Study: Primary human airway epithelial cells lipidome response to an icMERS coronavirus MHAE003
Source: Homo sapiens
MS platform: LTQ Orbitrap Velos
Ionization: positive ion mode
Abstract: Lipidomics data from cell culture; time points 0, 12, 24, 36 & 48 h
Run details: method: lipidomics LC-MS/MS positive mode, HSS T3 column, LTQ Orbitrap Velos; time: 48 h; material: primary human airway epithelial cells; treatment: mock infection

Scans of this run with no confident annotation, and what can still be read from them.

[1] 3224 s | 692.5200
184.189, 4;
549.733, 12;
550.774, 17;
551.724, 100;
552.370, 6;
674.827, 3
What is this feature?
Ion formula probably C37H75NO8P+. Some main peaks are unassigned, so the spectrum may be mixed.

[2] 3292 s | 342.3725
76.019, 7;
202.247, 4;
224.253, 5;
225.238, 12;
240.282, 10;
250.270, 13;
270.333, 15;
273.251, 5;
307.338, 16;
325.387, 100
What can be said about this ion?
Ion formula probably C22H48NO+. This scan alone may not settle the call. Some main peaks are unassigned, so the spectrum may be mixed.

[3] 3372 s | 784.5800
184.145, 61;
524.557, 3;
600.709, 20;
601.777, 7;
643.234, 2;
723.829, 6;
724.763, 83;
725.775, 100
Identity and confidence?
Ion formula probably C44H83NO8P+. This scan alone may not settle the call. Some main peaks are unassigned, so the spectrum may be mixed.

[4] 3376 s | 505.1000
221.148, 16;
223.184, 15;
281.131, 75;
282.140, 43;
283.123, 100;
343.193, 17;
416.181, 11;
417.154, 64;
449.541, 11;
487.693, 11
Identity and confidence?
Likely siloxane background ion. This scan alone may not settle the call. Estimated probability 0.93.

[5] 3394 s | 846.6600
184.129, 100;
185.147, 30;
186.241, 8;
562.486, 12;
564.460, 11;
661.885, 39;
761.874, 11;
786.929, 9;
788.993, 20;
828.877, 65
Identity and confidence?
Ion formula probably C54H88NO6+. Some main peaks are unassigned, so the spectrum may be mixed.

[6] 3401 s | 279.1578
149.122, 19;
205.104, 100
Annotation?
Ion formula C16H23O4+; adduct and structure open. This scan alone may not settle the call. Some main peaks are unassigned, so the spectrum may be mixed.

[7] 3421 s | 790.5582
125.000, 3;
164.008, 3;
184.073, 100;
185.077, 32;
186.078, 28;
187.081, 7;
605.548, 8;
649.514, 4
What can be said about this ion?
Tentatively the lipid PS 36:1 (C42H80NO10P, [M+H]+). The call may need more than this one scan. Estimated probability 0.59.
Fragment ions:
  184.073 = C5H15NO4P+
  605.548 = C39H73O4+
  649.514 = C36H74O7P+

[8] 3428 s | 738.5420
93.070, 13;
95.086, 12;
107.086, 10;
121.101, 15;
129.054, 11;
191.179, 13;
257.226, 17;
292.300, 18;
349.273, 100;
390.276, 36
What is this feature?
C42H77NO7P+; most likely C42H76NO7P as [M+H]+. No structure assigned. Estimated probability 0.98.
Fragment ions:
  93.070 = C7H9+
  95.086 = C7H11+
  107.086 = C8H11+
  121.101 = C9H13+
  129.054 = C6H9O3+
  191.179 = C14H23+
  257.226 = C19H29+
  292.300 = C20H38N+
  349.273 = C22H37O3+
  390.276 = C20H41NO4P+

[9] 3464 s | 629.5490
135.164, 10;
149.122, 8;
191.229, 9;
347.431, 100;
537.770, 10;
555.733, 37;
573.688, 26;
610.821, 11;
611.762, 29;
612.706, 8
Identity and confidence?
Ion formula C41H73O4+; adduct and structure open. This scan alone may not settle the call.

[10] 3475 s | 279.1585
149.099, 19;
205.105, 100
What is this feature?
Ion formula probably C16H23O4+. This scan alone may not settle the call. Some main peaks are unassigned, so the spectrum may be mixed.

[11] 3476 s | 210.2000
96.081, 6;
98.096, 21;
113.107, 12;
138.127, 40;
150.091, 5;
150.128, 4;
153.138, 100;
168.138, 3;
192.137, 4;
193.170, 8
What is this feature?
No confident formula. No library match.

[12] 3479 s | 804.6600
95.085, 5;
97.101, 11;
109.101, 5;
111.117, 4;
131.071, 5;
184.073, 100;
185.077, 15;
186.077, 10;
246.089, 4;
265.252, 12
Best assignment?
Small ions: 109.101 C8H13+, 97.101 C7H13+. No confident formula. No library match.

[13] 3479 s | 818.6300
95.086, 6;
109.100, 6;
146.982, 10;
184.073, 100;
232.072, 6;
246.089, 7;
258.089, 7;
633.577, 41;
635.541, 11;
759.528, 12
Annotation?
Small ions: 109.100 C8H13+, 95.086 C7H11+. No confident formula. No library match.

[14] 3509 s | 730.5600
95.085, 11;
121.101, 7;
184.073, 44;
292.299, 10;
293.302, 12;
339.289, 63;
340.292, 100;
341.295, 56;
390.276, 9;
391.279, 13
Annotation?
Small ions: 121.101 C9H13+, 95.085 C7H11+. No confident formula. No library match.

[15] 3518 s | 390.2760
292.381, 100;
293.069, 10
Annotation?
Ion formula C20H41NO4P+; adduct and structure open. This scan alone may not settle the call. Some main peaks are unassigned, so the spectrum may be mixed.

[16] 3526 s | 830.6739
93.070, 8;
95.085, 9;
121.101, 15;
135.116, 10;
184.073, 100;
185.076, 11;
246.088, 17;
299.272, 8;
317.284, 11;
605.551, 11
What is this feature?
Small ions: 135.116 C10H15+, 121.101 C9H13+, 95.085 C7H11+, 93.070 C7H9+. No confident formula. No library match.

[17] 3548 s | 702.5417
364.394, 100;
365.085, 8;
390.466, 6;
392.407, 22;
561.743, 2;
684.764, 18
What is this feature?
Ion formula probably C39H77NO7P+. Estimated probability 0.60.
Fragment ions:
  364.394 = C25H50N+

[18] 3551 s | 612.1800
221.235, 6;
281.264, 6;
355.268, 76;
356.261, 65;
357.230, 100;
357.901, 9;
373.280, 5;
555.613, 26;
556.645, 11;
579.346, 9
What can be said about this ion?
Likely siloxane background ion. This scan alone may not settle the call. Estimated probability 0.90.

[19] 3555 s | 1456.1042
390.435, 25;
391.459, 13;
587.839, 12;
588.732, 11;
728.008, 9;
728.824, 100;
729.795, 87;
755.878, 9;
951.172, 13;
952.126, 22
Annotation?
Ion formula probably C82H157N2O14P2+. This ion alone may not settle the call. Some main peaks are unassigned, so the spectrum may be mixed.

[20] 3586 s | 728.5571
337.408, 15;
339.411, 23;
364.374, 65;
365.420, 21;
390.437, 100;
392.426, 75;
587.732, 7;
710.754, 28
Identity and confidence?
Ion formula probably C41H79NO7P+. Some main peaks are unassigned, so the spectrum may be mixed.

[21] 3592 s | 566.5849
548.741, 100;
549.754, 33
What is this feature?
Ion formula C37H76NO2+; adduct and structure open. This scan alone may not settle the call.

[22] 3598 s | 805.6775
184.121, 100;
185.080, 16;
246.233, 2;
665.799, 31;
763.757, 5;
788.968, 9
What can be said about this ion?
Ion formula probably C45H94N2O7P+. This scan alone may not settle the call. Estimated probability 0.75.
Fragment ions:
  185.080 = C9H13O4+

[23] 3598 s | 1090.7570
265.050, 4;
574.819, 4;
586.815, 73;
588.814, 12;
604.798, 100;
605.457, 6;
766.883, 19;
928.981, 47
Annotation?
Ion formula C58H108NO17+; adduct and structure open. This scan alone may not settle the call. Some main peaks are unassigned, so the spectrum may be mixed.

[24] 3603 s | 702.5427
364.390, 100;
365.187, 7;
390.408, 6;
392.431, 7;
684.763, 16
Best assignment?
Ion formula C39H77NO7P+; adduct and structure open. This scan alone may not settle the call.

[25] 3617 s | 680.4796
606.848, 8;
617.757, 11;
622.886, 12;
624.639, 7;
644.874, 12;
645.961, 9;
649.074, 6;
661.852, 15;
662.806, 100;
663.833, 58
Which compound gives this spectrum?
Ion formula probably C42H67NO4P+. This ion alone may not settle the call. Some main peaks are unassigned, so the spectrum may be mixed.

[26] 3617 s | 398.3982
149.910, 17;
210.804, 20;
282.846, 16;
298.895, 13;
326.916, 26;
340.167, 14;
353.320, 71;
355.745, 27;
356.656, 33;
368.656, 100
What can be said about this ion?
Ion formula C25H52NO2+; adduct and structure open. This scan alone may not settle the call. Some main peaks are unassigned, so the spectrum may be mixed.

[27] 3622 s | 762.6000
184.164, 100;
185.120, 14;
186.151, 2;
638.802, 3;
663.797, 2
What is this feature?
Ion formula probably C42H85NO8P+. Some main peaks are unassigned, so the spectrum may be mixed.

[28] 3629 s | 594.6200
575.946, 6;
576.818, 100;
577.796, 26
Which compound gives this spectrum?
Likely inorganic or metal-containing ion. This scan alone may not settle the call. Estimated probability 0.78.

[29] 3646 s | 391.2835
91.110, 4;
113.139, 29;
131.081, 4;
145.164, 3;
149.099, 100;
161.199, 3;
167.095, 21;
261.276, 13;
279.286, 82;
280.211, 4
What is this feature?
Ion formula probably C24H39O4+. This scan alone may not settle the call. Some main peaks are unassigned, so the spectrum may be mixed.

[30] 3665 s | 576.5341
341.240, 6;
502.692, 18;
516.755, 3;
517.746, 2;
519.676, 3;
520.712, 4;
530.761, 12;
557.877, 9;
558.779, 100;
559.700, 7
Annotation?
Ion formula C37H70NO3+; adduct and structure open. This scan alone may not settle the call.

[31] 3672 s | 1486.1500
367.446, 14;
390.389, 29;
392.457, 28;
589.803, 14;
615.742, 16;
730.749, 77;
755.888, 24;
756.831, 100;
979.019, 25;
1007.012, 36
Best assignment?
Ion formula probably C82H164N2NaO14P2+. This ion alone may not settle the call. Some main peaks are unassigned, so the spectrum may be mixed.

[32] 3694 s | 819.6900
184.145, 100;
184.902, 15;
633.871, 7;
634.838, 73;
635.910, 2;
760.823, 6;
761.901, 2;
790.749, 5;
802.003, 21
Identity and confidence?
Ion formula probably C46H96N2O7P+. This scan alone may not settle the call.

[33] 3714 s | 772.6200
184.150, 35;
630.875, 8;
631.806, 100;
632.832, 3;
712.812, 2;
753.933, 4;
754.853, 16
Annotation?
Ion formula probably C44H87NO7P+. Some main peaks are unassigned, so the spectrum may be mixed.

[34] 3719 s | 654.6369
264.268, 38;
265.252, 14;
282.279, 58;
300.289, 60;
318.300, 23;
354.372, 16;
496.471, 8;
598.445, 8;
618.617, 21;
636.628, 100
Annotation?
Probably Cer 41:0;O3, C41H83NO4, as [M+H]+. Estimated probability 0.77.
Fragment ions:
  264.268 = C18H34N+
  265.252 = C18H33O+
  282.279 = C18H36NO+
  300.289 = C18H38NO2+
  318.300 = C18H40NO3+
  354.372 = C23H48NO+
  496.471 = C31H62NO3+
  618.617 = C41H80NO2+ (loss of 2 H2O)
  636.628 = C41H82NO3+ (loss of H2O)
